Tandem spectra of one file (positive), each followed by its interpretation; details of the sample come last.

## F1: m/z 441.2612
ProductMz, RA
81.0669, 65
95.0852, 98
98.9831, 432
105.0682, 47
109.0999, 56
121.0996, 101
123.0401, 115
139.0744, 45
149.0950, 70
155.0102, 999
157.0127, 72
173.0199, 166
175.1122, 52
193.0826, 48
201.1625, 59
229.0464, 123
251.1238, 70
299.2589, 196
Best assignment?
Best ion formula, uncertain: C20H42O8P+. (p = 0.57). Retention time: 6.2 min.
Peaks: 299.2589 C18H35O3+ (C2H7O5P lost); 201.1625 C15H21+; 193.0826 C11H13O3+; 175.1122 C12H15O+; 173.0199 C3H10O6P+; 149.0950 C10H13O+; 139.0744 C8H11O2+; 121.0996 C9H13+; 109.0999 C8H13+; 105.0682 C8H9+; 98.9831 H4O4P+; 95.0852 C7H11+

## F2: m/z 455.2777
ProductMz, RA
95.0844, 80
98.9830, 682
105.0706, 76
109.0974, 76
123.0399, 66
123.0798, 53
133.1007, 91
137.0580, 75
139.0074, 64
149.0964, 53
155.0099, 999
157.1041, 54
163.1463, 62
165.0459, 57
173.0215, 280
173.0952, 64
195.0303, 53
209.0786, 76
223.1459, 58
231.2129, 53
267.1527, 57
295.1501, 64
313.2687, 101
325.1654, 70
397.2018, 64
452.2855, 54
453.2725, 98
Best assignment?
Best ion formula, uncertain: C21H44O8P+. A better scan would help confirm this. (p = 0.73). Retention time: 6.6 min.
Peaks: 313.2687 C19H37O3+ (C2H7O5P lost); 209.0786 C11H13O4+; 173.0952 C12H13O+; 163.1463 C12H19+; 149.0964 C10H13O+; 137.0580 C8H9O2+; 133.1007 C10H13+; 123.0798 C8H11O+; 105.0706 C8H9+; 98.9830 H4O4P+; 95.0844 C7H11+

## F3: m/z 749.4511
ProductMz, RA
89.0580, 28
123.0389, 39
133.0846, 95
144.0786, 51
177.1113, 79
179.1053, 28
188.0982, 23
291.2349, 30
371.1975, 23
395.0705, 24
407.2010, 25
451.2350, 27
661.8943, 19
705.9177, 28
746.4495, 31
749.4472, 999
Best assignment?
Best ion formula, uncertain: C34H69O17+. A better scan would help confirm this. (p = 0.73). Retention time: 6.9 min.
Ranked candidates for C34H70O18 [M+H-H2O]+: 0.30 HO-PEG17-OH, OCCOCCOCCOCCOCCOCCOCCOCCOCCOCCOCCOCCOCCOCCOCCOCCOCCO; 0.70 none of these
Peaks: 749.4472 precursor; 371.1975 C26H27O2+; 179.1053 C11H15O2+; 177.1113 C8H17O4+; 133.0846 C6H13O3+; 89.0580 C4H9O2+

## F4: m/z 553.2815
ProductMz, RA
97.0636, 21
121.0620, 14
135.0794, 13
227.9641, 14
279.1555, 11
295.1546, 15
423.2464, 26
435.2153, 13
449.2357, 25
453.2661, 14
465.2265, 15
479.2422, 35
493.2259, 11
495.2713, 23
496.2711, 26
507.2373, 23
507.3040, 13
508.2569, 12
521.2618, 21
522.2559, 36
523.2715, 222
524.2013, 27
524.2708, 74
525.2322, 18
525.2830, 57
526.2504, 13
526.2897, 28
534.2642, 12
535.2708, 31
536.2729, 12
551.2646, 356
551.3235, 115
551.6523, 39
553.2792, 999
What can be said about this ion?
Best ion formula, uncertain: C30H42NaO8+. A better scan would help confirm this. Retention time: 6.9 min.

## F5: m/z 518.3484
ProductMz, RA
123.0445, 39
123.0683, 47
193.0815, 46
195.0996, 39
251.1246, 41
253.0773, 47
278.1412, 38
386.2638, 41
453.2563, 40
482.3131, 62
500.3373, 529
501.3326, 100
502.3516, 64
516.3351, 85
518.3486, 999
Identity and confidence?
Best ion formula, uncertain: C30H48NO6+. A better scan would help confirm this. (p = 0.83). Retention time: 5.2 min.
Peaks: 518.3486 precursor; 500.3373 C30H46NO5+ (H2O lost); 386.2638 C24H36NO3+ (C6H12O3 lost); 251.1246 C14H19O4+; 195.0996 C11H15O3+; 123.0445 C7H7O2+

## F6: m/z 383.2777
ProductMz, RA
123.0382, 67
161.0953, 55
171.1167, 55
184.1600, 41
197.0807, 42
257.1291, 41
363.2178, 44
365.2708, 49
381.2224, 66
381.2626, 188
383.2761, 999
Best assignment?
Best ion formula, uncertain: C22H39O5+. A better scan would help confirm this. Retention time: 5.0 min.

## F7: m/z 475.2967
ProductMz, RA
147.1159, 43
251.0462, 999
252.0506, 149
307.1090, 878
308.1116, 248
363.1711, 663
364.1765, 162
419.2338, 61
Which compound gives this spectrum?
C28H44O4P+; most likely C28H43O4P as [M+H]+. No structure assigned. Retention time: 8.0 min.

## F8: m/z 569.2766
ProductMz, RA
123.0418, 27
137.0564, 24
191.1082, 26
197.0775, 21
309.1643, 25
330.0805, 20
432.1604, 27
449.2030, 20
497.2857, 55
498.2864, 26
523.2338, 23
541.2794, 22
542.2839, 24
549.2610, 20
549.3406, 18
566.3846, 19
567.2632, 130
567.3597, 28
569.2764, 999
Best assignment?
Best ion formula, uncertain: C33H37N4O5+. A better scan would help confirm this. Retention time: 6.3 min.

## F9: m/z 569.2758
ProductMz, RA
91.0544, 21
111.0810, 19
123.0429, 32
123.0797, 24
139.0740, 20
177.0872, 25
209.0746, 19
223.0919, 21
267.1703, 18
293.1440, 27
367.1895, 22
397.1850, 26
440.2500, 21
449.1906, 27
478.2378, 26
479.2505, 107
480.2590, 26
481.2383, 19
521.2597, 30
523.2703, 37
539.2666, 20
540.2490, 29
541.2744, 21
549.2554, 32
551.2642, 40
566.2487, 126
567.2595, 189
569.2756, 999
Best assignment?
Best ion formula, uncertain: C33H37N4O5+. A better scan would help confirm this. Retention time: 7.1 min.

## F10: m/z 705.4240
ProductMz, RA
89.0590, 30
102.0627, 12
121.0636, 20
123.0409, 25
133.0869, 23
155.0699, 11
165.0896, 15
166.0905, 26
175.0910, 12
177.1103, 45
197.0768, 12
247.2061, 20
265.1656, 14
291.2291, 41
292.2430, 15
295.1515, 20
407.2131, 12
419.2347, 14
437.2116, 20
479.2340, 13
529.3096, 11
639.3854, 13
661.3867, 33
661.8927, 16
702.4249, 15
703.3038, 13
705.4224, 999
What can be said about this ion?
Best ion formula, uncertain: C32H65O16+. A better scan would help confirm this. Retention time: 6.9 min.

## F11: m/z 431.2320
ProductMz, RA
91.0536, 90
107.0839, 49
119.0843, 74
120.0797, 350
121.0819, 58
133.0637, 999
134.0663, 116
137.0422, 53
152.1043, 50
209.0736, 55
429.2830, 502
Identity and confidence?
Best ion formula, uncertain: C27H31N2O3+. (p = 0.61). Retention time: 5.5 min.
Ranked candidates for C27H30N2O3 [M+H]+: 0.11 Cc1cc(C)cc(C(=O)NC(Cc2ccccc2)C(=O)NC(CO)Cc2ccccc2)c1 (in silico); 0.89 none of these
Peaks: 152.1043 C9H14NO+; 133.0637 C9H9O+; 120.0797 C8H10N+; 119.0843 C9H11+; 107.0839 C8H11+; 91.0536 C7H7+

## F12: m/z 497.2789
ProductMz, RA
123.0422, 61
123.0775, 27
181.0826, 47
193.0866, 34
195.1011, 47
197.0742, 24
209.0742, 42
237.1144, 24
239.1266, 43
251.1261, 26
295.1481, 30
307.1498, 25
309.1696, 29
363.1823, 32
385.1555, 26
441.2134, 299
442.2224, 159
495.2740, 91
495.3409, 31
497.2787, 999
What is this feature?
Tentatively Cc1c(C)c(S(=O)(=O)NC(N)=NCCCC(N)C(=O)OC(C)(C)C)c(C)c2c1OC(C)(C)CC2 (C24H40N4O5S, [M+H]+). A better scan would help confirm this. (p = 0.53). Retention time: 8.0 min.
Ranked candidates for C24H40N4O5S [M+H]+: 0.53 Cc1c(C)c(S(=O)(=O)NC(N)=NCCCC(N)C(=O)OC(C)(C)C)c(C)c2c1OC(C)(C)CC2; 0.47 none of these
Peaks: 441.2134 C20H33N4O5S+ (C4H8 lost); 385.1555 C16H25N4O5S+ (C8H16 lost); 295.1481 C15H23N2O2S+; 209.0742 C10H13N2OS+; 197.0742 C9H13N2OS+; 195.1011 C11H15O3+; 123.0422 C7H7O2+

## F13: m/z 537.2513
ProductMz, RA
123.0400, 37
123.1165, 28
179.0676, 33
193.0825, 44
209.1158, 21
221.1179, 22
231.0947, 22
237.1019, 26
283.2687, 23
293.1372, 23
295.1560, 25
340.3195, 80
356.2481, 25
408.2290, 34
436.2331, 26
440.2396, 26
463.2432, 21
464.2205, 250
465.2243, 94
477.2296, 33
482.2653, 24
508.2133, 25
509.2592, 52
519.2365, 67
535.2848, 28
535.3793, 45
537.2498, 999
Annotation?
C32H33N4O4+; most likely C32H32N4O4 as [M+H]+. No structure assigned. A better scan would help confirm this. (p = 0.74). Retention time: 7.5 min.
Ranked candidates for C32H32N4O4 [M+H]+: 0.08 C=Cc1c(C)c2cc3nc(cc4[nH]c(cc5nc(cc1[nH]2)C(C)=C5CC)c(C)c4C(=O)O)C(CCC(=O)O)=C3C; 0.04 CCC1=C(C)C2=CC3=NC(=CC4=NC(=CC5=NC(=CC1=N2)C(C)=C5)C(C)=C4CCC(=O)O)C(CCC(=O)O)=C3C; 0.88 none of these
Peaks: 537.2498 precursor; 519.2365 C32H31N4O3+ (H2O lost); 508.2133 C31H30N3O4+ (CH3N lost); 477.2296 C30H29N4O2+ (C2H4O2 lost); 464.2205 C31H30NO3+ (CH3N3O lost); 463.2432 C30H31N4O+ (C2H2O3 lost); 436.2331 C29H30N3O+ (C3H3NO3 lost); 295.1560 C17H19N4O+; 293.1372 C17H17N4O+; 237.1019 C15H13N2O+; 209.1158 C12H17O3+; 123.1165 C9H15+; 123.0400 C2H7N2O4+

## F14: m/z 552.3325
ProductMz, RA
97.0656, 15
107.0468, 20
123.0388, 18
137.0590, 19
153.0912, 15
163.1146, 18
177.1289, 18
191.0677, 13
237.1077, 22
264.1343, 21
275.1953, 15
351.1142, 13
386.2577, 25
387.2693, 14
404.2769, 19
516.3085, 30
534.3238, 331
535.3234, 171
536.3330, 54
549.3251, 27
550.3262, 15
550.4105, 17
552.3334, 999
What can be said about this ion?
Best ion formula, uncertain: C33H46NO6+. Retention time: 5.2 min.

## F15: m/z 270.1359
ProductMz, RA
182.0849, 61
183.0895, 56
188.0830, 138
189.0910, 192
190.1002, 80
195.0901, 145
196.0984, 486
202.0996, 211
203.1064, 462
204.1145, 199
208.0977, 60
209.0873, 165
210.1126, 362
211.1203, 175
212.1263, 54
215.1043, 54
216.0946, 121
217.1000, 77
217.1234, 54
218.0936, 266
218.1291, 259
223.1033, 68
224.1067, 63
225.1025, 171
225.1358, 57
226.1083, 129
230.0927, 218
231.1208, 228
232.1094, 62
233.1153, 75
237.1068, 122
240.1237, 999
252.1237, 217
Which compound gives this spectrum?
Formula candidates: C12H21N3O2P+ 0.08. Losses from the precursor: H2O to 252.1237, CH2O to 240.1237, C2H4O2 to 210.1126. Retention time: 7.9 min.

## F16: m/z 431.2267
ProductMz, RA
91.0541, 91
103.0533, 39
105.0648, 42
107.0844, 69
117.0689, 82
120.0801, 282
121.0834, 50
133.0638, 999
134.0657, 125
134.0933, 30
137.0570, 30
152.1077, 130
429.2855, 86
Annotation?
Best ion formula, uncertain: C27H31N2O3+. (p = 0.61). Retention time: 5.5 min.
Ranked candidates for C27H30N2O3 [M+H]+: 0.11 Cc1cc(C)cc(C(=O)NC(Cc2ccccc2)C(=O)NC(CO)Cc2ccccc2)c1 (in silico); 0.89 none of these
Peaks: 152.1077 C9H14NO+; 133.0638 C9H9O+; 120.0801 C8H10N+; 117.0689 C9H9+; 107.0844 C8H11+; 105.0648 C3H9N2O2+; 91.0541 C7H7+

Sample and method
Species: Ceratotherium simum simum
Acquired on: maXis
Preparation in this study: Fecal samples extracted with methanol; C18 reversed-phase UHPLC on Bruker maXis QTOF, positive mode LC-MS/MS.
Material: feces
Extract: methanol
Method: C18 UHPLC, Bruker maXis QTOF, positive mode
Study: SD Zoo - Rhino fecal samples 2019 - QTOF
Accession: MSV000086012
